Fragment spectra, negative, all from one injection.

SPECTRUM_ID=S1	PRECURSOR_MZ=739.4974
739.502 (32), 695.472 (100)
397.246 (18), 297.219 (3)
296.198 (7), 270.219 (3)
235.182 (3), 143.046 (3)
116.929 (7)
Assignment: Best ion formula, uncertain: C37H67N6O9-.
Annotated peaks: 296.198 = C15H26N3O3-; 397.246 = C19H33N4O5-; 695.472 = C35H63N6O8- loss of C2H4O; 739.502 = precursor

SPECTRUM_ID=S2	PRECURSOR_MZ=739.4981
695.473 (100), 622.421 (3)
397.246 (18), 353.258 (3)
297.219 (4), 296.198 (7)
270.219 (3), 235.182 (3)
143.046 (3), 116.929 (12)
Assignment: Best ion formula, uncertain: C37H67N6O9-.
Annotated peaks: 296.198 = C15H26N3O3-; 397.246 = C19H33N4O5-; 695.473 = C35H63N6O8- loss of C2H4O

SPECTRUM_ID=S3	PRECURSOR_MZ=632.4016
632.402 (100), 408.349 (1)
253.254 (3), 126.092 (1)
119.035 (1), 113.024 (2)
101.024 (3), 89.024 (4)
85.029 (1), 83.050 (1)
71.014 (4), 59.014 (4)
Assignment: Ranked ion formulas (unconfirmed): C32H58NO11-, score 0.86. Under C32H58NO11-: fragment formulas: 408.349 C25H46NO3-, 253.254 C17H33O-, 126.092 C7H12NO-, 119.035 C4H7O4-, 113.024 C5H5O3-, 101.024 C4H5O3-, 89.024 C3H5O3-, 85.029 C4H5O2-, 83.050 C5H7O-, 71.014 C3H3O2-, 59.014 C2H3O2-. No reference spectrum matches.

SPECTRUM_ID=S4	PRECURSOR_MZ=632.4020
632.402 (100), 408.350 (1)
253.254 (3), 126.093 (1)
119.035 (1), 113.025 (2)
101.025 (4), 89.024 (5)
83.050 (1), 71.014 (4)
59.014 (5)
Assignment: Ranked ion formulas (unconfirmed): C32H58NO11-, score 0.83. Under C32H58NO11-: fragment formulas: 408.350 C25H46NO3-, 253.254 C17H33O-, 126.093 C7H12NO-, 119.035 C4H7O4-, 113.025 C5H5O3-, 101.025 C4H5O3-, 89.024 C3H5O3-, 83.050 C5H7O-, 71.014 C3H3O2-, 59.014 C2H3O2-. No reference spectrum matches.

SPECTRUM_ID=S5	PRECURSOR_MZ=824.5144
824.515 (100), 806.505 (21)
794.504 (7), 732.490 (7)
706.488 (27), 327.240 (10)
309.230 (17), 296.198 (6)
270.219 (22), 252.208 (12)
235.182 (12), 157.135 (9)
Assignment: Mass differences fit H2O to 806.505, CH2O to 794.504. Fragments with one fitting formula: 157.135 C8H17N2O-. Formula: undetermined. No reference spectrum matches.

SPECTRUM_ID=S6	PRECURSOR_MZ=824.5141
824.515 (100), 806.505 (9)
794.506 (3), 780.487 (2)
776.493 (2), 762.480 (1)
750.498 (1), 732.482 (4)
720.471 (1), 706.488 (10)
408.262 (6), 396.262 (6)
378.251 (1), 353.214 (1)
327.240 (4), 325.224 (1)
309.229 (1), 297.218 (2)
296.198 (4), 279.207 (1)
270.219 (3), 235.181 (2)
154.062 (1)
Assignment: Mass differences fit H2O to 806.505. Fragments with one fitting formula: 154.062 C6H8N3O2-. Formula: undetermined. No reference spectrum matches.

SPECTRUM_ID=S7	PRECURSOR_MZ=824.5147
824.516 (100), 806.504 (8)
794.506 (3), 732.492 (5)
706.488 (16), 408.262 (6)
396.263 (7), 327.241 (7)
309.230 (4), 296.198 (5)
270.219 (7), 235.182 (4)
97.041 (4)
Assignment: Mass differences fit H2O to 806.504, CH2O to 794.506. Fragments with one fitting formula: 97.041 C4H5N2O-. Formula: undetermined. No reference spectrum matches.

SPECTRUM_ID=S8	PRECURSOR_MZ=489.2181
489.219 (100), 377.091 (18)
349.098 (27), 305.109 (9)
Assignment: C32H29N2O3-; most likely C32H30N2O3 as [M-H]-. No structure assigned. This scan alone may not settle the call.
Annotated peaks: 305.109 = C22H13N2-; 349.098 = C23H13N2O2-; 489.219 = precursor
Candidates for C32H30N2O3 [M-H]-, with the chance of each: Terrequinone A, C=CC(C)(C)c1[nH]c2ccccc2c1C1=C(O)C(CC=C(C)C)=C(c2c[nH]c3ccccc23)C(=O)C1=O, p=0.25; C=CC(C)(C)c1[nH]c2ccccc2c1C1=C(CC=C(C)C)C(O)=C(c2c[nH]c3ccccc23)C(=O)C1=O, p=0.06; C=CC(C)(C)n1cc(C2=C(O)C(=O)C(c3c[nH]c4ccccc34)=C(CC=C(C)C)C2=O)c2ccccc21 (in silico), p=0.06; something else, p=0.63

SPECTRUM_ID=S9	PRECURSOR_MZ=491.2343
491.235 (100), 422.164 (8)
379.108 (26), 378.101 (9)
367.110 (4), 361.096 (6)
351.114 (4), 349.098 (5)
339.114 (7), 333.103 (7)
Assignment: C32H31N2O3-; most likely C32H32N2O3 as [M-H]-. No structure assigned.
Annotated peaks: 333.103 = C23H13N2O-; 339.114 = C22H15N2O2-; 349.098 = C23H13N2O2-; 351.114 = C23H15N2O2-; 367.110 = C23H15N2O3-; 378.101 = C24H14N2O3-•; 379.108 = C24H15N2O3-; 422.164 = C27H22N2O3-•; 491.235 = precursor

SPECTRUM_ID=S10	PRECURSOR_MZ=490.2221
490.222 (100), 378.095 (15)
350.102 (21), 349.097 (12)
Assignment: The ion is C32H29N2O3-. The selected precursor is its M+1 isotope peak.

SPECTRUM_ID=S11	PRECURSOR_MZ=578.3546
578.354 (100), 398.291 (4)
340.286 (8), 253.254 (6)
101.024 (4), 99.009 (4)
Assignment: C28H52NO11-; most likely C28H53NO11 as [M-H]-. No structure assigned.
Annotated peaks: 99.009 = C4H3O3-; 101.024 = C4H5O3-; 253.254 = C17H33O-; 340.286 = C20H38NO3-; 398.291 = C22H40NO5-; 578.354 = precursor

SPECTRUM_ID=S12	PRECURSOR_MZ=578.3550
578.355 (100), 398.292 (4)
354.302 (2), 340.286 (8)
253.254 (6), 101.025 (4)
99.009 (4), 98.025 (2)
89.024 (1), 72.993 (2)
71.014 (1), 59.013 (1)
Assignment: C28H52NO11-; most likely C28H53NO11 as [M-H]-. No structure assigned.
Annotated peaks: 59.013 = C2H3O2-; 71.014 = C3H3O2-; 72.993 = C2HO3-; 89.024 = C3H5O3-; 98.025 = C4H4NO2-; 99.009 = C4H3O3-; 101.025 = C4H5O3-; 253.254 = C17H33O-; 340.286 = C20H38NO3-; 354.302 = C21H40NO3-; 398.292 = C22H40NO5-; 578.355 = precursor

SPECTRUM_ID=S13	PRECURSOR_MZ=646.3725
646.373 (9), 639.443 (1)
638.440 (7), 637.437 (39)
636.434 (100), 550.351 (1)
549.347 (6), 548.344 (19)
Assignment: The ion is C32H57NO10P-. This scan alone may not settle the call. Much of the strong signal is not assigned to this ion.

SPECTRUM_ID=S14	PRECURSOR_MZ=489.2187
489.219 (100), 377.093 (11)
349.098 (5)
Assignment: C32H29N2O3-; most likely C32H30N2O3 as [M-H]-. No structure assigned. This scan alone may not settle the call.
Annotated peaks: 349.098 = C23H13N2O2-; 377.093 = C24H13N2O3-; 489.219 = precursor
Candidates for C32H30N2O3 [M-H]-, with the chance of each: Terrequinone A, C=CC(C)(C)c1[nH]c2ccccc2c1C1=C(O)C(CC=C(C)C)=C(c2c[nH]c3ccccc23)C(=O)C1=O, p=0.25; C=CC(C)(C)c1[nH]c2ccccc2c1C1=C(CC=C(C)C)C(O)=C(c2c[nH]c3ccccc23)C(=O)C1=O, p=0.06; C=CC(C)(C)n1cc(C2=C(O)C(=O)C(c3c[nH]c4ccccc34)=C(CC=C(C)C)C2=O)c2ccccc21 (in silico), p=0.06; something else, p=0.63

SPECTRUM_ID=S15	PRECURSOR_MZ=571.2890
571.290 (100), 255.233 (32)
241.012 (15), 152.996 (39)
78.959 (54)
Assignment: Likely the lipid LPI 16:0 (C25H49O12P, [M-H]-).
Annotated peaks: 78.959 = O3P-; 152.996 = C3H6O5P-; 241.012 = C6H10O8P-; 255.233 = C16H31O2-; 571.290 = precursor

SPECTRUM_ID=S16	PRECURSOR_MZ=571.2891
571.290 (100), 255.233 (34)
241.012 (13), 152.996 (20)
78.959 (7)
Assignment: Likely the lipid LPI 16:0 (C25H49O12P, [M-H]-).
Annotated peaks: 78.959 = O3P-; 152.996 = C3H6O5P-; 241.012 = C6H10O8P-; 255.233 = C16H31O2-; 571.290 = precursor

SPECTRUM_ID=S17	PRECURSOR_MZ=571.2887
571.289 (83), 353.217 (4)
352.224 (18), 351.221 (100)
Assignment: The ion is C25H48O12P-. This scan alone may not settle the call.

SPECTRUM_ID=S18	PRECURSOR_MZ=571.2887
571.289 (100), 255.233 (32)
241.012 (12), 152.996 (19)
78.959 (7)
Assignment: Likely the lipid LPI 16:0 (C25H49O12P, [M-H]-).
Annotated peaks: 78.959 = O3P-; 152.996 = C3H6O5P-; 241.012 = C6H10O8P-; 255.233 = C16H31O2-; 571.289 = precursor

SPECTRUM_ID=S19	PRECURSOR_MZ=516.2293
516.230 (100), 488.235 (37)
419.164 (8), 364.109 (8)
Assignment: C33H30N3O3-; most likely C33H31N3O3 as [M-H]-. No structure assigned.
Annotated peaks: 364.109 = C23H14N3O2-; 419.164 = C27H21N3O2-•; 488.235 = C32H30N3O2- loss of CO; 516.230 = precursor
